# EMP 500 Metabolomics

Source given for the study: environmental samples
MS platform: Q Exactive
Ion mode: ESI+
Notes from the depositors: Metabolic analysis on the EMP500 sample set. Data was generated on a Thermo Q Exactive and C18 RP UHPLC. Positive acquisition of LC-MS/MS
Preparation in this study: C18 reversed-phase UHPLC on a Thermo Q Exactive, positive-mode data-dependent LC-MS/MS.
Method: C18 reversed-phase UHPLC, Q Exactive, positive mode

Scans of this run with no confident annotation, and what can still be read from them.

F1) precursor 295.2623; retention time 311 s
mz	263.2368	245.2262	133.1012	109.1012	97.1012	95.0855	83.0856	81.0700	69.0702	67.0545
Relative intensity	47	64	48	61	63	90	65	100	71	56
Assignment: Tentatively the lipid FA 18:1;O methyl ester (C19H36O3, [M+H-H2O]+). (p = 0.66).
Fragment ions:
67.0545 C5H7+
69.0702 C5H9+
81.0700 C6H9+
83.0856 C6H11+
95.0855 C7H11+
97.1012 C7H13+ loss of C12H22O2
109.1012 C8H13+ loss of C11H22O2
133.1012 C10H13+ loss of C9H22O2
245.2262 C18H29+ loss of CH6O2
263.2368 C18H31O+ loss of CH4O

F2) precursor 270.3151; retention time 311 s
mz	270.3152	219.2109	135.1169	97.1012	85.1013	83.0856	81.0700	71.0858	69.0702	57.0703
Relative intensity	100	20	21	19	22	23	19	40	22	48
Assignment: Composition C18H40N+; not identified further.

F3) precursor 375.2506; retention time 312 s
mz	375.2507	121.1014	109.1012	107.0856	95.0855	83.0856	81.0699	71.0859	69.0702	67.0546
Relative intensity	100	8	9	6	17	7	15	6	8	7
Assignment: Fragments with one fitting formula: 109.1012 C8H13+, 107.0856 C8H11+, 95.0855 C7H11+, 83.0856 C6H11+, 81.0699 C6H9+, 71.0859 C5H11+, 69.0702 C5H9+, 67.0546 C5H7+. Tentative formulas, best first: C21H36NaO4+ (score 0.13, explains 100%).

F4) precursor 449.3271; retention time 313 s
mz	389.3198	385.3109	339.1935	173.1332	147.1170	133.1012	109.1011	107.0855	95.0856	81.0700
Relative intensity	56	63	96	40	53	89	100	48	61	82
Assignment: Tentative composition C27H45O5+. (p = 0.57).
Fragment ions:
81.0700 C6H9+
95.0856 C7H11+
107.0855 C8H11+
109.1011 C8H13+
133.1012 C10H13+
147.1170 C11H15+
173.1332 C13H17+
385.3109 C26H41O2+ loss of CH2O2 + H2O

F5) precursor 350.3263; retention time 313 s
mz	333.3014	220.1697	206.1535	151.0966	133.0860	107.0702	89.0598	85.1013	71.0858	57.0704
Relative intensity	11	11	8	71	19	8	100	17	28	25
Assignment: [M+NH4]+ of C19H40O4; a weak lead is 2-[2-(2-tridecoxyethoxy)ethoxy]ethanol, CCCCCCCCCCCCCOCCOCCOCCO or something close to it. Likely class: Organooxygen compounds. (p = 0.56).
Fragment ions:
57.0704 C4H9+
71.0858 C5H11+
85.1013 C6H13+
107.0702 C4H11O3+
151.0966 C6H15O4+ loss of C13H29N
333.3014 C19H41O4+ loss of NH3
Candidates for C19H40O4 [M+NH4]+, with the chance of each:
2-[2-(2-tridecoxyethoxy)ethoxy]ethanol, CCCCCCCCCCCCCOCCOCCOCCO, p=0.56
2-[2-[2-(11-methyldodecoxy)ethoxy]ethoxy]ethanol, CC(C)CCCCCCCCCCOCCOCCOCCO, p=0.07
not listed, p=0.37

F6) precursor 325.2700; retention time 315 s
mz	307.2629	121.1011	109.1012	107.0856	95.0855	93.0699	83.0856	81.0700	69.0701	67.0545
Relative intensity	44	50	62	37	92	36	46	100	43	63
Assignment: Fragments with one fitting formula: 109.1012 C8H13+, 107.0856 C8H11+, 95.0855 C7H11+, 93.0699 C7H9+, 83.0856 C6H11+, 81.0700 C6H9+, 69.0701 C5H9+, 67.0545 C5H7+.

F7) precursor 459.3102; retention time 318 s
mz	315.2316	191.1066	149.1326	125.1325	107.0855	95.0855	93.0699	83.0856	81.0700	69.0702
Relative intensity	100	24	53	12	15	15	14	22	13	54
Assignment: [M+H]+ of C28H42O5; a weak lead is Chaxine B, CC(C)C(C)C=CC(C)C1CCC2C(=CC(=O)OC3(C)CCC(O)CC3=O)C(=O)CCC21C or something close to it. Likely class: Prenol lipids. (p = 0.51).
Fragment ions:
69.0702 C5H9+
81.0700 C6H9+
83.0856 C6H11+
93.0699 C7H9+
95.0855 C7H11+
107.0855 C8H11+
125.1325 C9H17+
149.1326 C11H17+
191.1066 C12H15O2+
315.2316 C21H31O2+ loss of C7H12O3
Candidates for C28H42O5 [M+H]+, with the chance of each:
Chaxine B, CC(C)C(C)C=CC(C)C1CCC2C(=CC(=O)OC3(C)CCC(O)CC3=O)C(=O)CCC21C, p=0.41
CC(C)C(C)C=CC(C)C1CCC2C(=CC(=O)OC3CCC(C)(O)C(=O)C3)C(=O)CCC21C, p=0.16
not listed, p=0.43

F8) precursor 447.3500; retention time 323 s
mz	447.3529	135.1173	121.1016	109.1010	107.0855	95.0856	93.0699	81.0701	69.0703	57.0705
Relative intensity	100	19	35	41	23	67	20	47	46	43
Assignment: Fragments with one fitting formula: 135.1173 C10H15+, 109.1010 C8H13+, 107.0855 C8H11+, 95.0856 C7H11+, 93.0699 C7H9+, 81.0701 C6H9+, 69.0703 C5H9+, 57.0705 C4H9+. Tentative formulas, best first: C25H51O4S+ (score 0.39, explains 92%).

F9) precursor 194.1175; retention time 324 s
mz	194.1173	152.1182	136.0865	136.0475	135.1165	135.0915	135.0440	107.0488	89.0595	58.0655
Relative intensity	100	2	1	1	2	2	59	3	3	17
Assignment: Likely formula C11H16NO2 ([M]+, ion C11H16NO2+). (p = 0.87).
Fragment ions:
58.0655 C3H8N+ loss of C8H8O2
107.0488 C7H7O+ loss of C4H9NO
135.0440 C8H7O2+ loss of C3H9N
194.1173 C11H16NO2+ (precursor)
Candidates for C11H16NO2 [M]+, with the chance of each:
(4-carboxyphenyl)methyl-trimethylazanium, C[N+](C)(C)Cc1ccc(C(=O)O)cc1, p=0.57
(3-carboxyphenyl)methyl-trimethylazanium, C[N+](C)(C)Cc1cccc(C(=O)O)c1, p=0.06
not listed, p=0.37

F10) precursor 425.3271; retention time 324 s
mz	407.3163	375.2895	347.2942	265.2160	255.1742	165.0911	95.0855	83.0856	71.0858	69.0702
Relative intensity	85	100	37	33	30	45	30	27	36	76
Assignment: Tentative composition C25H45O5+. This scan alone may not settle the call. (p = 0.82).
Fragment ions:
69.0702 C5H9+
71.0858 C5H11+
83.0856 C6H11+
95.0855 C7H11+
165.0911 C10H13O2+
265.2160 C17H29O2+ loss of C8H16O3
347.2942 C23H39O2+ loss of C2H6O3
375.2895 C24H39O3+ loss of CH6O2
407.3163 C25H43O4+ loss of H2O

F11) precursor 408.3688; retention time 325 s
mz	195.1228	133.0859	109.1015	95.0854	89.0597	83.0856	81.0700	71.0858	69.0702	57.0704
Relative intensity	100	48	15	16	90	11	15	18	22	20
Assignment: [M+NH4]+ of C22H46O5; a weak lead is 2-[2-[2-(2-tetradecoxyethoxy)ethoxy]ethoxy]ethanol, CCCCCCCCCCCCCCOCCOCCOCCOCCO or something close to it. Likely class: Organooxygen compounds. (p = 0.57).
Fragment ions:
57.0704 C4H9+
69.0702 C5H9+
71.0858 C5H11+
81.0700 C6H9+
83.0856 C6H11+
95.0854 C7H11+
109.1015 C8H13+
195.1228 C8H19O5+
Candidates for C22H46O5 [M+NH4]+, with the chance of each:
2-[2-[2-(2-tetradecoxyethoxy)ethoxy]ethoxy]ethanol, CCCCCCCCCCCCCCOCCOCCOCCOCCO, p=0.57
not listed, p=0.43

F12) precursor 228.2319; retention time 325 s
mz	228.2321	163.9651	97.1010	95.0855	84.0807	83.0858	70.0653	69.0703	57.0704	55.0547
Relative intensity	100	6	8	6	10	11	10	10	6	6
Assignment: Likely formula C14H29NO ([M+H]+, ion C14H30NO+). (p = 0.86).
Fragment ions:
55.0547 C4H7+ loss of C10H23NO
57.0704 C4H9+ loss of C10H21NO
69.0703 C5H9+ loss of C9H21NO
70.0653 C4H8N+ loss of C10H22O
83.0858 C6H11+ loss of C8H19NO
84.0807 C5H10N+ loss of C9H20O
95.0855 C7H11+ loss of C7H19NO
97.1010 C7H13+ loss of C7H17NO
228.2321 C14H30NO+ (precursor)

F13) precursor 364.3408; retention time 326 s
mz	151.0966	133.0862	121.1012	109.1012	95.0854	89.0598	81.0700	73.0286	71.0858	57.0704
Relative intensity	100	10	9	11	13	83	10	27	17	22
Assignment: Likely formula C20H42O4 ([M+NH4]+, ion C20H46NO4+). (p = 0.74).
Fragment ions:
57.0704 C4H9+
71.0858 C5H11+
73.0286 C3H5O2+
81.0700 C6H9+
95.0854 C7H11+
109.1012 C8H13+
151.0966 C6H15O4+
Candidates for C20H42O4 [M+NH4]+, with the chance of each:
2-[2-(2-tetradecoxyethoxy)ethoxy]ethanol, CCCCCCCCCCCCCCOCCOCCOCCO, p=0.51
2-[2-(2-tetradecan-2-yloxyethoxy)ethoxy]ethanol, CCCCCCCCCCCCC(C)OCCOCCOCCO, p=0.05
not listed, p=0.44

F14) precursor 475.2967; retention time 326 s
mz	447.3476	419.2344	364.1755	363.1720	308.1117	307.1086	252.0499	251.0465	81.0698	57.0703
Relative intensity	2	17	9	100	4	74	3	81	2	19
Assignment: Likely formula C28H43O4P ([M+H]+, ion C28H44O4P+). Likely class: Organic phosphoric acids and derivatives. (p = 0.90).
Fragment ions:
57.0703 C4H9+
251.0465 C12H12O4P+
307.1086 C16H20O4P+ loss of C12H24
363.1720 C20H28O4P+ loss of C8H16
419.2344 C24H36O4P+ loss of C4H8
Candidates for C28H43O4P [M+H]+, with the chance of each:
bis(2,4-ditert-butylphenyl) hydrogen phosphate, CC(C)(C)c1ccc(OP(=O)(O)Oc2ccc(C(C)(C)C)cc2C(C)(C)C)c(C(C)(C)C)c1, p=0.30
bis(2,6-ditert-butylphenyl) hydrogen phosphate, CC(C)(C)c1cccc(C(C)(C)C)c1OP(=O)(O)Oc1c(C(C)(C)C)cccc1C(C)(C)C, p=0.07
CC(C)(C)CC(C)(C)c1ccc(OP(=O)(O)Oc2ccc(C(C)(C)CC(C)(C)C)cc2)cc1, p=0.04
bis(3,5-ditert-butylphenyl) hydrogen phosphate, CC(C)(C)c1cc(OP(=O)(O)Oc2cc(C(C)(C)C)cc(C(C)(C)C)c2)cc(C(C)(C)C)c1, p=0.03
not listed, p=0.56

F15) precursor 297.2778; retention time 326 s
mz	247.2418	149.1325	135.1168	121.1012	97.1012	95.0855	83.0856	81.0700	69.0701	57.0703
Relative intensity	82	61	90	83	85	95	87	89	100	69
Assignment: Tentatively the lipid FA 18:1 methyl ester (C19H36O2, [M+H]+). (p = 0.65).
Fragment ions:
57.0703 C4H9+
69.0701 C5H9+
81.0700 C6H9+
83.0856 C6H11+
95.0855 C7H11+
97.1012 C7H13+
135.1168 C10H15+ loss of C9H22O2
149.1325 C11H17+ loss of C8H20O2
247.2418 C18H31+ loss of CH6O2

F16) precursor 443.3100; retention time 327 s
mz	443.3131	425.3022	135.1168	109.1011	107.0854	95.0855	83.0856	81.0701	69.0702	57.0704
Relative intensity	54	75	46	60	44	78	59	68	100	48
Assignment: Tentative formulas, best first: C23H43N2O6+ (score 0.82, explains 93%). The first would be C23H42N2O6 as [M+H]+. Under C23H43N2O6+: main product ions: 425.3022 C23H41N2O5+, 135.1168 C10H15+, 109.1011 C8H13+, 107.0854 C8H11+, 95.0855 C7H11+, 83.0856 C6H11+, 81.0701 C6H9+, 69.0702 C5H9+, 57.0704 C4H9+.

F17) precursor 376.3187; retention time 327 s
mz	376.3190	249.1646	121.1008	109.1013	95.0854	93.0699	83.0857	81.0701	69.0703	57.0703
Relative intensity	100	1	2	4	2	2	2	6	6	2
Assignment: Fragments with one fitting formula: 109.1013 C8H13+, 95.0854 C7H11+, 93.0699 C7H9+, 83.0857 C6H11+, 81.0701 C6H9+, 69.0703 C5H9+, 57.0703 C4H9+.

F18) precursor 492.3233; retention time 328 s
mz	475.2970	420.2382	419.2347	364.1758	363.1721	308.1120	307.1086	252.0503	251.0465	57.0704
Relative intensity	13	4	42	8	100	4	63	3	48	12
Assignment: Tentatively bis(2,4-ditert-butylphenyl) hydrogen phosphate, CC(C)(C)c1ccc(OP(=O)(O)Oc2ccc(C(C)(C)C)cc2C(C)(C)C)c(C(C)(C)C)c1 (C28H43O4P, [M+NH4]+). Likely class: Organic phosphoric acids and derivatives. (p = 0.64).
Fragment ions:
57.0704 C4H9+
251.0465 C12H12O4P+
307.1086 C16H20O4P+ loss of C12H27N
363.1721 C20H28O4P+ loss of C8H19N
419.2347 C24H36O4P+ loss of C4H11N
475.2970 C28H44O4P+ loss of NH3
Candidates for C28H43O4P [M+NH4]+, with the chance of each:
bis(2,4-ditert-butylphenyl) hydrogen phosphate, CC(C)(C)c1ccc(OP(=O)(O)Oc2ccc(C(C)(C)C)cc2C(C)(C)C)c(C(C)(C)C)c1, p=0.64
bis(2,6-ditert-butylphenyl) hydrogen phosphate, CC(C)(C)c1cccc(C(C)(C)C)c1OP(=O)(O)Oc1c(C(C)(C)C)cccc1C(C)(C)C, p=0.04
bis(3,5-ditert-butylphenyl) hydrogen phosphate, CC(C)(C)c1cc(OP(=O)(O)Oc2cc(C(C)(C)C)cc(C(C)(C)C)c2)cc(C(C)(C)C)c1, p=0.03
not listed, p=0.29

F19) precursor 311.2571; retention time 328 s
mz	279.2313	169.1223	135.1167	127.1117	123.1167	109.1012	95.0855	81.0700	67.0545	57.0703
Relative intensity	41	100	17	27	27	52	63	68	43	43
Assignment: Likely the lipid FA 18:2;O methyl ester (C19H34O3, [M+H]+). (p = 0.77).
Fragment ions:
57.0703 C4H9+
67.0545 C5H7+
81.0700 C6H9+
95.0855 C7H11+
109.1012 C8H13+
123.1167 C9H15+ loss of C10H20O3
127.1117 C8H15O+ loss of C11H20O2
135.1167 C10H15+ loss of C9H20O3
169.1223 C10H17O2+ loss of C9H18O
279.2313 C18H31O2+ loss of CH4O

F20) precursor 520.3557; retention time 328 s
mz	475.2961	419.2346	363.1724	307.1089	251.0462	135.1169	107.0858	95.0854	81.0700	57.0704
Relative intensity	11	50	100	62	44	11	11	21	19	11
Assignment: Tentatively bis(2,4-ditert-butylphenyl) ethyl phosphate, CCOP(=O)(Oc1ccc(C(C)(C)C)cc1C(C)(C)C)Oc1ccc(C(C)(C)C)cc1C(C)(C)C (C30H47O4P, [M+NH4]+). This scan alone may not settle the call. (p = 0.58).
Fragment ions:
57.0704 C4H9+
81.0700 C6H9+
95.0854 C7H11+
107.0858 C8H11+
135.1169 C10H15+
251.0462 C12H12O4P+
307.1089 C16H20O4P+
363.1724 C20H28O4P+ loss of C10H23N
419.2346 C24H36O4P+ loss of C6H15N
475.2961 C28H44O4P+ loss of C2H7N
Candidates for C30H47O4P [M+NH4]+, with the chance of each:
bis(2,4-ditert-butylphenyl) ethyl phosphate, CCOP(=O)(Oc1ccc(C(C)(C)C)cc1C(C)(C)C)Oc1ccc(C(C)(C)C)cc1C(C)(C)C, p=0.58
not listed, p=0.42

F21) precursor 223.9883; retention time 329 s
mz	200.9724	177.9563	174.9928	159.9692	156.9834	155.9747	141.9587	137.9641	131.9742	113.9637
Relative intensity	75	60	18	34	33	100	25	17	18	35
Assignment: Reads as inorganic or metal-containing ion. (p = 0.80)

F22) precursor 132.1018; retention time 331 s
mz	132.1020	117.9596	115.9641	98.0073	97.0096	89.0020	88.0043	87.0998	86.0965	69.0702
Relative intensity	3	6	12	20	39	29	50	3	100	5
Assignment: Likely formula C6H13NO2 ([M+H]+, ion C6H14NO2+). Some main peaks are unassigned, so the spectrum may be mixed.

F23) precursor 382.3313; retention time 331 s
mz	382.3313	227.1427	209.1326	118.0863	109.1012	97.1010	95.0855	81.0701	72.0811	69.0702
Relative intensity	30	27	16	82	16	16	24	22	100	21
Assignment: Tentatively the lipid FA 18:1 amide of valine (C23H43NO3, [M+H]+). (p = 0.55).
Fragment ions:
69.0702 C5H9+
72.0811 C4H10N+
81.0701 C6H9+
95.0855 C7H11+
97.1010 C7H13+
109.1012 C8H13+
118.0863 C5H12NO2+
382.3313 C23H44NO3+ (precursor)

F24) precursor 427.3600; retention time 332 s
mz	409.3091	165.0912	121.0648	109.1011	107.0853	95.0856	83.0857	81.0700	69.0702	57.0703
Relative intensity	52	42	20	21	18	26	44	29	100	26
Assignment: Fragments with one fitting formula: 121.0648 C8H9O+, 109.1011 C8H13+, 107.0853 C8H11+, 95.0856 C7H11+, 83.0857 C6H11+, 81.0700 C6H9+, 69.0702 C5H9+, 57.0703 C4H9+.

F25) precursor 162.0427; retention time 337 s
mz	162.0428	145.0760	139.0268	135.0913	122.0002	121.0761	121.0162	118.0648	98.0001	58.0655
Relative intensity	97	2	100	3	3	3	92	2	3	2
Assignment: Reads as calcium adduct ion (CaC2H10N4O2+). (p = 0.67)

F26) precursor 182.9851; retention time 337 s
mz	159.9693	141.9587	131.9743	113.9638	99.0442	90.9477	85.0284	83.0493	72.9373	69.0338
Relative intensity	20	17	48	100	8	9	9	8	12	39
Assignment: Reads as inorganic or metal-containing ion. (p = 0.80)

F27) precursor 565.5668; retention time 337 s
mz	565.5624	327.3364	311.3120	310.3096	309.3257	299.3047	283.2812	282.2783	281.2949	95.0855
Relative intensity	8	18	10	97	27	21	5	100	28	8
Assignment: Likely N-[2-(hexadecanoylamino)ethyl]octadecanamide, CCCCCCCCCCCCCCCCCC(=O)NCCNC(=O)CCCCCCCCCCCCCCC or a close isomer (C36H72N2O2, [M+H]+). Likely class: Fatty Acyls. (p = 0.73).
Fragment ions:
95.0855 C7H11+
281.2949 C18H37N2+
282.2783 C18H36NO+
299.3047 C18H39N2O+
309.3257 C20H41N2+
310.3096 C20H40NO+
327.3364 C20H43N2O+
565.5624 C36H73N2O2+ (precursor)
Candidates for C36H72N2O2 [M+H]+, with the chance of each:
N-[2-(hexadecanoylamino)ethyl]octadecanamide, CCCCCCCCCCCCCCCCCC(=O)NCCNC(=O)CCCCCCCCCCCCCCC, p=0.73
not listed, p=0.27

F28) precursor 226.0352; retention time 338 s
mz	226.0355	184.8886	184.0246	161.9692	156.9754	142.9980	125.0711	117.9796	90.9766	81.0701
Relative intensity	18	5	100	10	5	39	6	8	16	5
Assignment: Reads as inorganic or metal-containing ion. This scan alone may not settle the call. (p = 0.78)

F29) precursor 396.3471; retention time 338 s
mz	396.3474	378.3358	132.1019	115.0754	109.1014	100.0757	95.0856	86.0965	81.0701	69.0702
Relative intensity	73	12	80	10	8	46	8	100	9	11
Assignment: Tentatively the lipid FA 18:1 amide of leucine (C24H45NO3, [M+H]+). (p = 0.66).
Fragment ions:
69.0702 C5H9+
81.0701 C6H9+
86.0965 C5H12N+
95.0856 C7H11+
100.0757 C5H10NO+
109.1014 C8H13+
115.0754 C6H11O2+
132.1019 C6H14NO2+
378.3358 C24H44NO2+ loss of H2O
396.3474 C24H46NO3+ (precursor)

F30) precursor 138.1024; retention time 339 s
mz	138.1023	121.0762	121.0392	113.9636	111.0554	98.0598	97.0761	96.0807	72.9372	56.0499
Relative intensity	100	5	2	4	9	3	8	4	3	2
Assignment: Tentative composition C7H12N3+.
